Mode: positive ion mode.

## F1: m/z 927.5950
253.1928; 7
307.2390; 24
317.2260; 10 C24H29+
325.2513; 43
326.2546; 11
335.2356; 41
336.2381; 12
343.2644; 10 C23H35O2+
353.2462; 56
354.2502; 15
371.2552; 15
410.2680; 15 C26H36NO3+
428.2778; 67 C26H38NO4+
429.2812; 19
446.2875; 70
447.2909; 19
464.2980; 100
465.3014; 22
Result: Tentative composition C52H83N2O12+. Likely class: Steroids and steroid derivatives. Observed at 4.3 min.

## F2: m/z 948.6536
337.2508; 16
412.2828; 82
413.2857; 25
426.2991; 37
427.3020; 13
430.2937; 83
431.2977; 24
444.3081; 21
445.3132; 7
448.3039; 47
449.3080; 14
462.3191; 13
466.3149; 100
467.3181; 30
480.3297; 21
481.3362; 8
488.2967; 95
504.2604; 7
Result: Tentative composition C52H90N3O12+. This ion alone may not settle the call. Observed at 4.6 min.

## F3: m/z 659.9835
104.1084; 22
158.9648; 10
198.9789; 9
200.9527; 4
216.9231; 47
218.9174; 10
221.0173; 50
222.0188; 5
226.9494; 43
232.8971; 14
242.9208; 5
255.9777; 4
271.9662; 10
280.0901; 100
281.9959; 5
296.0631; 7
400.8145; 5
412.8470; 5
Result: Reads as inorganic or metal-containing ion. This scan alone may not settle the call. Observed at 0.2 min.

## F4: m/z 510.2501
107.0862; 24 C8H11+
126.0216; 26 C2H8NO3S+
175.1124; 32 C12H15O+
201.1284; 24
241.1636; 22 C14H25OS+
293.2283; 30
301.1778; 23 C19H25O3+
303.2107; 35
311.2376; 49
321.2168; 86
322.2274; 23
331.2035; 48 C24H27O+
333.2166; 29
339.2304; 57 C23H31O2+
349.2144; 100 C24H29O2+
350.2175; 24
351.2325; 24
367.2234; 50 C24H31O3+
Result: [M+H]+ of C26H39NO7S; a weak lead is Taurodehydrocholic acid, CC(CCC(=O)NCCS(=O)(=O)O)C1CCC2C3C(=O)CC4CC(=O)CCC4(C)C3CC(=O)C12C or something close to it. Observed at 4.4 min.
Ranked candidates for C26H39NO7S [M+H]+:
  Taurodehydrocholic acid, CC(CCC(=O)NCCS(=O)(=O)O)C1CCC2C3C(=O)CC4CC(=O)CCC4(C)C3CC(=O)C12C 0.16
  not listed 0.84

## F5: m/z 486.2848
126.0215; 17
135.1194; 24
147.1199; 19
159.1179; 16 C12H15+
161.1328; 18 C12H17+
187.1424; 21
197.1348; 16
201.1634; 31
215.1438; 23 C15H19O+
215.1808; 36 C16H23+
225.1654; 16 C17H21+
283.2416; 74
307.2455; 33 C16H35O5+
325.2517; 83
326.2643; 23
450.2677; 58
451.2627; 20
486.2806; 100 C26H41NNaO6+ precursor
Result: Likely formula C26H41NO6 ([M+Na]+, ion C26H41NNaO6+). Likely class: Steroids and steroid derivatives. This scan alone may not settle the call. Observed at 4.5 min.
Ranked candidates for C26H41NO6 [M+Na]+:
  7-oxo-glycodeoxycholate, CC(CCC(=O)NCC(=O)O)C1CCC2C3C(=O)CC4CC(O)CCC4(C)C3CC(O)C12C 0.16
  not listed 0.84

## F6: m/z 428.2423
105.0699; 10 C8H9+
109.0645; 8 C7H9O+
131.0853; 17 C10H11+
133.1026; 36 C10H13+
143.0892; 12
144.0774; 10
145.1035; 21
147.1182; 7 C11H15+
159.1179; 13 C12H15+
175.1491; 7 C13H19+
187.1470; 100 C14H19+
189.1644; 9 C14H21+
197.1313; 23 C15H17+
199.1451; 18
215.1451; 31 C15H19O+
216.1398; 9 C14H18NO+
217.1583; 10 C15H21O+
243.1770; 10 C17H23O+
Result: Tentative composition C25H34NO5+. Observed at 4.5 min.
Ranked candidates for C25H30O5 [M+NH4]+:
  C=C(C(=O)OC)C1CCC2(C)CCC=C(COC(=O)C=Cc3ccc(O)cc3)C2C1 0.15
  not listed 0.85

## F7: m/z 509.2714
135.1174; 29 C10H15+
145.1022; 45 C11H13+
147.1185; 36 C11H15+
149.1314; 59 C11H17+
159.0283; 37 C6H7O5+
161.1295; 49
173.1317; 31 C13H17+
175.1478; 45 C13H19+
185.1330; 41 C14H17+
187.1098; 32 C13H15O+
187.1497; 34 C14H19+
233.1530; 34 C15H21O2+
255.2023; 31
269.2266; 37 C20H29+
279.2066; 52
297.2208; 72 C21H29O+
315.2336; 51 C21H31O2+
509.2762; 100 C27H41O9+ precursor
Result: Tentative composition C27H41O9+. Observed at 3.8 min.

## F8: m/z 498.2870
126.0221; 58 C2H8NO3S+
133.1024; 48 C10H13+
145.1008; 34 C11H13+
147.1181; 24 C11H15+
159.1174; 25 C12H15+
161.1335; 32 C12H17+
187.1479; 82 C14H19+
197.1350; 25 C12H21S+
199.1497; 27
201.1631; 43 C15H21+
208.0626; 51
215.1443; 54
215.1789; 33 C16H23+
255.2094; 29 C19H27+
337.2506; 24 C24H33O+
339.2679; 54
464.2815; 100
465.2840; 27
Result: Ion formula C26H44NO6S+; adduct and structure open. Likely class: Steroids and steroid derivatives. Observed at 4.1 min.

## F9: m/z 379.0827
107.0488; 58 C7H7O+
129.0730; 9 C7H13S+
133.0641; 100 C9H9O+
134.0638; 14
142.0523; 6
145.0621; 27
159.0813; 19 C11H11O+
161.0587; 9 C10H9O2+
169.1332; 7
173.0512; 7
175.0741; 6 C11H11O2+
187.0071; 38 C7H7O4S+
207.0744; 10
226.0675; 8
235.1140; 18
245.0963; 16 C15H17OS+
263.1006; 25
281.1180; 10 C18H17O3+ loss of H2O4S
Result: [M+H]+ of C18H18O7S; a weak lead is Enterolactone 3''-sulfate, O=C1OCC(Cc2cccc(OS(=O)(=O)O)c2)C1Cc1cccc(O)c1 or something close to it. This scan alone may not settle the call. Observed at 3.3 min.
Ranked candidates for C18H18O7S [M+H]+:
  Enterolactone 3'-sulfate, O=C1OCC(Cc2cccc(O)c2)C1Cc1cccc(OS(=O)(=O)O)c1 0.30
  Enterolactone 3''-sulfate, O=C1OCC(Cc2cccc(OS(=O)(=O)O)c2)C1Cc1cccc(O)c1 0.18
  not listed 0.52

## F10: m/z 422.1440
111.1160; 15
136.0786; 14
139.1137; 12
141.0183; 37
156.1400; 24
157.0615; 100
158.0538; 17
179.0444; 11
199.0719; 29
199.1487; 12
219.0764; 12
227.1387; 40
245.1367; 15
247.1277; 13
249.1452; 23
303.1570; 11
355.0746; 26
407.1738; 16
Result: Low-mass fragments fit 156.1400 C9H18NO+, 111.1160 C8H15+. Observed at 3.6 min.

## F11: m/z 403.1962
95.0488; 17 C6H7O+
105.0682; 13 C8H9+
107.0824; 13
109.1033; 22
119.0838; 12 C9H11+
123.1186; 15 C9H15+
133.1023; 77 C10H13+
135.0801; 14 C9H11O+
135.1178; 45 C10H15+
141.0176; 24 C6H5O4+
153.0905; 19 C9H13O2+
157.0605; 100
161.1329; 13 C12H17+
173.1322; 78 C13H17+
175.1444; 61
191.1414; 41 C13H19O+
193.1593; 15 C13H21O+
209.1543; 39 C13H21O2+
Result: Tentative composition C19H31O9+. This scan alone may not settle the call. Observed at 3.4 min.

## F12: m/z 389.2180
107.0911; 4
121.1032; 6
123.1129; 11
133.1023; 6 C10H13+
135.1147; 9
137.1318; 4
141.0203; 4
149.0235; 100 C8H5O3+
150.0269; 6
159.0326; 4
167.0335; 5 C8H7O4+
175.1125; 4 C12H15O+
175.1458; 7
177.1642; 20 C13H21+
178.1651; 4
195.1800; 8
213.1910; 5
282.1493; 5
Result: Likely formula C19H32O8 ([M+H]+, ion C19H33O8+). This scan alone may not settle the call. Observed at 2.7 min.

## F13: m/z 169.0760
95.0727; 1
115.0552; 11 C9H7+ loss of C2H2N2
116.0555; 2
141.0517; 3
142.0592; 3
169.0765; 100 C11H9N2+ precursor
Result: [M+H]+ of C11H8N2; a weak lead is Norharman, c1ccc2c(c1)[nH]c1cnccc12 or something close to it. Observed at 2.6 min.
Ranked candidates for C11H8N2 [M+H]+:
  Norharman, c1ccc2c(c1)[nH]c1cnccc12 0.19
  Carboline, c1ccc2c(c1)[nH]c1ncccc12 0.15
  not listed 0.66

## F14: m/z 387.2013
95.0885; 4
105.0746; 7
107.0865; 14 C8H11+
109.1055; 5
119.0860; 39 C9H11+
120.0874; 6
123.1147; 11
133.1018; 95 C10H13+
134.1023; 6
135.1166; 30 C10H15+
136.1186; 6
141.0142; 5
147.1124; 8
175.1478; 100 C13H19+
176.1543; 12
177.1585; 4
193.1550; 6
194.1654; 4
Result: Likely formula C19H30O8 ([M+H]+, ion C19H31O8+). Observed at 3.2 min.

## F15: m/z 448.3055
145.0977; 28
147.1161; 40 C11H15+
159.1196; 52
161.1343; 67
175.1110; 26 C12H15O+
185.1336; 26 C14H17+
199.1488; 62 C15H19+
201.1663; 25
211.1479; 34 C16H19+
213.1649; 39 C16H21+
229.1560; 26 C16H21O+
319.2389; 32 C24H31+
335.2400; 25 C24H31O+
337.2493; 100 C24H33O+
338.2589; 32
355.2583; 59
412.2747; 39
430.2908; 30 C26H40NO4+ loss of H2O
Result: Likely glycohyocholic acid, CC(CCC(=O)NCC(=O)O)C1CCC2C3C(O)C(O)C4CC(O)CCC4(C)C3CCC12C or a close isomer (C26H43NO6, [M+H-H2O]+). Likely class: Steroids and steroid derivatives. Observed at 4.3 min.
Ranked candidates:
  glycohyocholic acid, CC(CCC(=O)NCC(=O)O)C1CCC2C3C(O)C(O)C4CC(O)CCC4(C)C3CCC12C as [M+H-H2O]+ 0.09
  CC(CCC(=O)NCC(=O)O)C1CCC2C3C(O)C=C4CC(O)CCC4(C)C3CCC12C as [M+H]+ 0.05
  not listed 0.86

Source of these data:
Source given for the study: animalia
MS platform: maXis
Preparation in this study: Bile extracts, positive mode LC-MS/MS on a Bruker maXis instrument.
Run details: method: positive mode LC-MS/MS, maXis; material: gallbladder
Dataset: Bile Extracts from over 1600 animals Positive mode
Tags: Bile Acids, Animals, Bile Salts
